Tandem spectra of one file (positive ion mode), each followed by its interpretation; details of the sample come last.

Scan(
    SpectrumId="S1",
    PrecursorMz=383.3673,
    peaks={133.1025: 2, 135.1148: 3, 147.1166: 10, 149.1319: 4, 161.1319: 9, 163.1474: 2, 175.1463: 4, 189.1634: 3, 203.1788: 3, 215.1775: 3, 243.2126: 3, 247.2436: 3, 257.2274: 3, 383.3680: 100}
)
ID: Small ions: 147.1166 C11H15+, 133.1025 C10H13+. Observed at 8.9 min.

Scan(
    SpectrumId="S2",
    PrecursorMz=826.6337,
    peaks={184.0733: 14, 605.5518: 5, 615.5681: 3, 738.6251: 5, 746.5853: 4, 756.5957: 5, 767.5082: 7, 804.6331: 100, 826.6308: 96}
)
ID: Ion formula probably C47H89NO8P+. Observed at 7.4 min.

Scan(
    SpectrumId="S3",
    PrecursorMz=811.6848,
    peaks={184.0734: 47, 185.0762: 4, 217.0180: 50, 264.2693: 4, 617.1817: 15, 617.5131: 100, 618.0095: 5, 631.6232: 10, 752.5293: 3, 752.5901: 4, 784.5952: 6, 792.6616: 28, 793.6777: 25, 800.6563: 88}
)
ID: Losses from the precursor: H2O to 793.6777, C6H12O6 to 631.6232. Observed at 7.9 min.

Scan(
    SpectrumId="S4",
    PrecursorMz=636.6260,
    peaks={250.2531: (6, "C17H32N+"), 252.2690: 3, 264.2690: (37, "C18H34N+"), 282.2790: (5, "C18H36NO+"), 588.6096: 2, 600.6086: (9, "C41H78NO+ (2 H2O lost)"), 618.6195: (100, "C41H80NO2+ (H2O lost)"), 636.6295: (15, "precursor")}
)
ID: A weak lead: Cer 41:1;O2, C41H81NO3, [M+H]+. Confidence 0.55. Observed at 8.7 min.

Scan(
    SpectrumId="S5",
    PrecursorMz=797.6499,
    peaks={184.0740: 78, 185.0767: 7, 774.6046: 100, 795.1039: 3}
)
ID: Ion formula probably C46H90N2O6P+. Observed at 7.0 min.

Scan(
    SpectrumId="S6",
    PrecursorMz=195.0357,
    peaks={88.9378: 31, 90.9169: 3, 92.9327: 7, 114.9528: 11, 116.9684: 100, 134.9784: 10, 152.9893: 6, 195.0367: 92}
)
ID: Likely inorganic or metal-containing ion. Confidence 0.80. Observed at 7.6 min.

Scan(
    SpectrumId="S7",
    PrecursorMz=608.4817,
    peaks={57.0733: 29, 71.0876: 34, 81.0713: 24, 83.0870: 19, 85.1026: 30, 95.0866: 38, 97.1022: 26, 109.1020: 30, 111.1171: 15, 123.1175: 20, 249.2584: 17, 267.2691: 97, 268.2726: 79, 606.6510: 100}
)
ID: Small ions: 123.1175 C9H15+, 111.1171 C8H15+, 109.1020 C8H13+, 97.1022 C7H13+, 95.0866 C7H11+. Observed at 8.9 min.

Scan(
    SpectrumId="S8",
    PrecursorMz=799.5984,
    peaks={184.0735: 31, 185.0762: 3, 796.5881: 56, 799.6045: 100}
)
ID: Ion formula probably C44H84N2O8P+. Observed at 6.6 min.

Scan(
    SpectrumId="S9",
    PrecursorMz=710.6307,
    peaks={409.3309: 3, 411.3473: 3, 605.5538: 3, 675.5931: (100, "C43H79O5+ (H2O + NH3 lost)"), 710.6306: (12, "precursor")}
)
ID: Ion formula probably C43H84NO6+. Observed at 9.2 min.

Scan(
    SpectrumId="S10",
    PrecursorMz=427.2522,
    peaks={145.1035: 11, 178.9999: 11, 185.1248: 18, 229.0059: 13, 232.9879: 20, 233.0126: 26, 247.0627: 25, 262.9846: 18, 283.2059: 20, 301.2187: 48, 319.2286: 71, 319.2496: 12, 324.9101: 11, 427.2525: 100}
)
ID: No confident match or formula. Observed at 8.7 min.

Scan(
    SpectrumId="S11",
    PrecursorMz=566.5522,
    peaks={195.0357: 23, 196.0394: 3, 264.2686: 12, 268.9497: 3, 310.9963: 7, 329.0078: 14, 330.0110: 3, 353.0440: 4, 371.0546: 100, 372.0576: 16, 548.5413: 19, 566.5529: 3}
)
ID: Ion formula probably C36H72NO3+. Some main peaks are unassigned, so the spectrum may be mixed. Observed at 7.5 min.

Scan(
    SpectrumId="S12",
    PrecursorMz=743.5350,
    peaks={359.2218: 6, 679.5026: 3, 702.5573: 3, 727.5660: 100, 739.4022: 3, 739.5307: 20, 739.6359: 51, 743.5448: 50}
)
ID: Ion formula probably C47H76KO4+. Another ion of the same compound would help confirm this. Some main peaks are unassigned, so the spectrum may be mixed. Observed at 8.8 min.

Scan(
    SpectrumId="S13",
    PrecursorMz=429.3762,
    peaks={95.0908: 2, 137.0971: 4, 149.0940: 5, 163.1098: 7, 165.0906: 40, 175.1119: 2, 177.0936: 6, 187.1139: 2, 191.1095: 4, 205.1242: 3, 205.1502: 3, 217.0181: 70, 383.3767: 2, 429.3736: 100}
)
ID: Ion formula probably C29H49O2+. This scan alone may not settle the call. Observed at 6.9 min.

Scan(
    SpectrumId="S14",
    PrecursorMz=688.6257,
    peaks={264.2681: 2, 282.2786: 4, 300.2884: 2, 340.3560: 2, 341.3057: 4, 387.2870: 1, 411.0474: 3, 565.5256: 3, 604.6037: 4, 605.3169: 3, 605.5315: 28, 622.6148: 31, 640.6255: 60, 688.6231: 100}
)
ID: Likely inorganic or metal-containing ion. Confidence 0.80. Observed at 8.2 min.

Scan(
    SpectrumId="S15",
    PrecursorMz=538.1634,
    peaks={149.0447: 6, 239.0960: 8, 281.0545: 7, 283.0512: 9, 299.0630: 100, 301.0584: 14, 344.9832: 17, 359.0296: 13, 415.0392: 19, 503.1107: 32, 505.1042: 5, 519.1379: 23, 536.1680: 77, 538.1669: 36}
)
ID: Likely siloxane background ion. Confidence 0.95. Observed at 6.9 min.

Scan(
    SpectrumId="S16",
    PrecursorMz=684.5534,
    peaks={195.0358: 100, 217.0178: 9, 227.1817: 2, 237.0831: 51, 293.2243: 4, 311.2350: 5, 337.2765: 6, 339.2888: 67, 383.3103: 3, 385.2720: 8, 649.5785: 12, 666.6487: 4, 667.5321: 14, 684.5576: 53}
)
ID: Ion formula probably C43H74NO5+. This scan alone may not settle the call. Some main peaks are unassigned, so the spectrum may be mixed. Observed at 7.5 min.

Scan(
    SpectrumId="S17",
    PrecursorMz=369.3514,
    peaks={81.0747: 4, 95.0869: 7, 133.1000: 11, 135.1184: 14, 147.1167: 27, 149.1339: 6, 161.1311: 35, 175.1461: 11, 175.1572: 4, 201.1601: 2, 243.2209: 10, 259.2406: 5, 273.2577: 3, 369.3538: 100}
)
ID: Small ions: 149.1339 C11H17+, 147.1167 C11H15+, 135.1184 C10H15+, 95.0869 C7H11+. Observed at 7.1 min.

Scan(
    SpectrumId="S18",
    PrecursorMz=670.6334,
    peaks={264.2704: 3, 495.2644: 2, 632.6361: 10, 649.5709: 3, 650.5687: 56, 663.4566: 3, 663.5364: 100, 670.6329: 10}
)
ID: Likely inorganic or metal-containing ion. Confidence 0.65. Observed at 8.8 min.

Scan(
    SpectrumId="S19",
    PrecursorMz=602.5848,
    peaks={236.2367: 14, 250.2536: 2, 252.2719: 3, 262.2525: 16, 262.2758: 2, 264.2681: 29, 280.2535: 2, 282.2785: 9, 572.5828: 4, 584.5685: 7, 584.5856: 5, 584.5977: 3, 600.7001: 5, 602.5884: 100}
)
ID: Ion formula probably C40H76NO2+. This scan alone may not settle the call. Observed at 8.0 min.

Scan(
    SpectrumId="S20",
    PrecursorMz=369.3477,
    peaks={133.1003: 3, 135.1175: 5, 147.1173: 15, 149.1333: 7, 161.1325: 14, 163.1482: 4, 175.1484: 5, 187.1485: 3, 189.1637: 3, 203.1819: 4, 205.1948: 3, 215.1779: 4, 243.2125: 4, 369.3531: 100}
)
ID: Small ions: 163.1482 C12H19+, 161.1325 C12H17+, 149.1333 C11H17+, 147.1173 C11H15+, 135.1175 C10H15+. Candidate ion formulas, none certain: C22H45N2O2+ (62% of fragment height). Observed at 7.5 min.

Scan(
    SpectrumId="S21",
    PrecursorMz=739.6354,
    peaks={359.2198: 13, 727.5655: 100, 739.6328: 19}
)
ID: Ion formula probably C47H83N2O4+. Another ion of the same compound would help confirm this. Some main peaks are unassigned, so the spectrum may be mixed. Observed at 8.7 min.

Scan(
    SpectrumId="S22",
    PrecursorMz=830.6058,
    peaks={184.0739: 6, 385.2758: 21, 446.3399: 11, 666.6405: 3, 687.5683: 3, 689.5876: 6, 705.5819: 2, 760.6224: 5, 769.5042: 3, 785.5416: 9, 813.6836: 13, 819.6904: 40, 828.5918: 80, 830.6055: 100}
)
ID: Ion formula probably C49H85NO7P+. This scan alone may not settle the call. Observed at 7.7 min.

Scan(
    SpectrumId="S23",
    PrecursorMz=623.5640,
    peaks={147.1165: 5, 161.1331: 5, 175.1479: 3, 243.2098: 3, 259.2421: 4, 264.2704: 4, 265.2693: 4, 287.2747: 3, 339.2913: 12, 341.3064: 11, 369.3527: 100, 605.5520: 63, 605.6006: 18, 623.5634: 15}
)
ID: Ion formula probably C39H75O5+. Some main peaks are unassigned, so the spectrum may be mixed. Observed at 8.5 min.

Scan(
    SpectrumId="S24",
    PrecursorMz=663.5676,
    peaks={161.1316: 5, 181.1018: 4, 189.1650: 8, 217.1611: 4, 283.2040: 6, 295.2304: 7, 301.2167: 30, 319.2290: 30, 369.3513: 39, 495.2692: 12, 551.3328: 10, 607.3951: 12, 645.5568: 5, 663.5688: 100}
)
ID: Losses from the precursor: H2O to 645.5568. Candidate ion formulas, none certain: C40H75N2O5+ (68% of fragment height). Top candidate: [M+H]+ of C40H74N2O5. Under C40H75N2O5+: peaks explained: 645.5568 C40H73N2O4+, 319.2290 C20H31O3+, 301.2167 C20H29O2+, 283.2040 C15H27N2O3+, 189.1650 C14H21+, 181.1018 C14H13+. Observed at 8.5 min.

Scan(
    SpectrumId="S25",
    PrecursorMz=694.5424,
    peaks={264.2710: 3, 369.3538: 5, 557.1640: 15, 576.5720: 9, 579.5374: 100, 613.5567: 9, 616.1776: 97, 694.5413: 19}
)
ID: The ion is C37H77NO8P+. Observed at 7.4 min.

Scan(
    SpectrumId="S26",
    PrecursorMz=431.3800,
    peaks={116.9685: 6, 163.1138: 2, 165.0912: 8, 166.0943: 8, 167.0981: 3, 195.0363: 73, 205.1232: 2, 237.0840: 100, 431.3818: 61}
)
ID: Ion formula probably C29H49O2+. The selected precursor is its M+2 isotope peak. Observed at 7.6 min.

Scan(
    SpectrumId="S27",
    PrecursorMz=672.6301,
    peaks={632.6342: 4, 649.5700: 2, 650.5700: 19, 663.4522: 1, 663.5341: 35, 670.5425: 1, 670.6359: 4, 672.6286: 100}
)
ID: Likely inorganic or metal-containing ion. Confidence 0.65. Observed at 8.8 min.

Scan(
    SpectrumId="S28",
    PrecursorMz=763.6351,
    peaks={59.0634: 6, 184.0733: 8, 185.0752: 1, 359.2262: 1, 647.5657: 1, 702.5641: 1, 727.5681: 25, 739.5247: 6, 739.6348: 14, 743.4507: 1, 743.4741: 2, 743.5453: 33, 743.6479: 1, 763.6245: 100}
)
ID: Ion formula probably C49H83N2O4+. Another ion of the same compound would help confirm this. Observed at 8.8 min.

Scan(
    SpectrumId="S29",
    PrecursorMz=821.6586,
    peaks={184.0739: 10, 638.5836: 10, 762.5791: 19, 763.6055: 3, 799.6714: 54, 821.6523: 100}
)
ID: The ion is C46H91N2NaO6P+. Observed at 7.5 min.

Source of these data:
Organism: Mus musculus
Treatment: western diet (maternal)
Material: plasma
Method: QTOF positive mode
Time: 10.5 months of age
Study: Metabolomics Workbench ST000779 - GNPS - Lipidomics pilot project for mice exposure to bisphenol A and high fat diets
Keywords: Metabolomics Workbench, ST000779, MS analysis
